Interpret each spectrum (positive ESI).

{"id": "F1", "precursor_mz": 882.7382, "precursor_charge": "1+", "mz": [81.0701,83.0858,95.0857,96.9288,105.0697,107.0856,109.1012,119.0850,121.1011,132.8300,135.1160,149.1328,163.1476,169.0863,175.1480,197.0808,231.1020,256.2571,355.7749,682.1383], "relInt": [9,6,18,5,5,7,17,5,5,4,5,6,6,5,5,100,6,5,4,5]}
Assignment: [M+NH4]+ of C59H92O4, probably Ubiquinol, COc1c(O)c(C)c(CC=C(C)CCC=C(C)CCC=C(C)CCC=C(C)CCC=C(C)CCC=C(C)CCC=C(C)CCC=C(C)CCC=C(C)CCC=C(C)C)c(O)c1OC. Likely class: Prenol lipids. Elutes at 1250 s.
Peaks: 81.0701: C6H9+; 83.0858: C6H11+ from *CCC=C(C)C; 95.0857: C7H11+; 105.0697: C8H9+; 107.0856: C8H11+; 109.1012: C8H13+; 119.0850: C9H11+; 121.1011: C9H13+; 135.1160: C10H15+; 149.1328: C11H17+; 163.1476: C12H19+; 169.0863: C9H13O3+; 175.1480: C13H19+; 197.0808: C10H13O4+ from *Cc1c(C)c(O)c(OC)c(OC)c1O; 231.1020: C14H15O3+
Chance of each structure for C59H92O4 [M+NH4]+: Ubiquinol, COc1c(O)c(C)c(CC=C(C)CCC=C(C)CCC=C(C)CCC=C(C)CCC=C(C)CCC=C(C)CCC=C(C)CCC=C(C)CCC=C(C)CCC=C(C)C)c(O)c1OC (0.72); other (0.28)

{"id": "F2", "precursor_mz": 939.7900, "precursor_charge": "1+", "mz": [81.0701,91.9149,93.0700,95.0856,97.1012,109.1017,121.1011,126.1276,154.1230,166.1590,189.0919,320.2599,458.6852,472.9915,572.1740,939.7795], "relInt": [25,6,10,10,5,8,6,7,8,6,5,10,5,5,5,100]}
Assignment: Fragments with one fitting formula: 166.1590 C11H20N+, 154.1230 C9H16NO+, 126.1276 C8H16N+, 121.1011 C9H13+, 109.1017 C8H13+, 97.1012 C7H13+, 95.0856 C7H11+, 93.0700 C7H9+, 81.0701 C6H9+. No confident formula. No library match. Elutes at 1273 s.

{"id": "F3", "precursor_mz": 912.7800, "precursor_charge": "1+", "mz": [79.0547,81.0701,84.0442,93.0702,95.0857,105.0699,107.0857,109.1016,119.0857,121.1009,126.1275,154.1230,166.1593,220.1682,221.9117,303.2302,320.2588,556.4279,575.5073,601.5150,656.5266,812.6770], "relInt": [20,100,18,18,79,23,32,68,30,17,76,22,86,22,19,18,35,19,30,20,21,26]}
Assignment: Fragments with one fitting formula: 166.1593 C11H20N+, 154.1230 C9H16NO+, 126.1275 C8H16N+, 121.1009 C9H13+, 119.0857 C9H11+, 109.1016 C8H13+, 107.0857 C8H11+, 105.0699 C8H9+, 95.0857 C7H11+, 93.0702 C7H9+, 84.0442 C4H6NO+, 81.0701 C6H9+, 79.0547 C6H7+. Possible markers: 84.0442 (glutamate or glutamine fragment). No confident formula. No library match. Elutes at 1281 s.

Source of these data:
Source: Serratia plymuthica
Mass spectrometer: Q-Exactive
Study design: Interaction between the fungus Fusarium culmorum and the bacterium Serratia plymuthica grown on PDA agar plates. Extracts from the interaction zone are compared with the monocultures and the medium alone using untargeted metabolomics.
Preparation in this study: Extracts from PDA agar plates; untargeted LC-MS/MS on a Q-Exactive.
Treatment: monoculture
Medium: PDA agar
Project: Fusarium - Serratia Interaction
Repository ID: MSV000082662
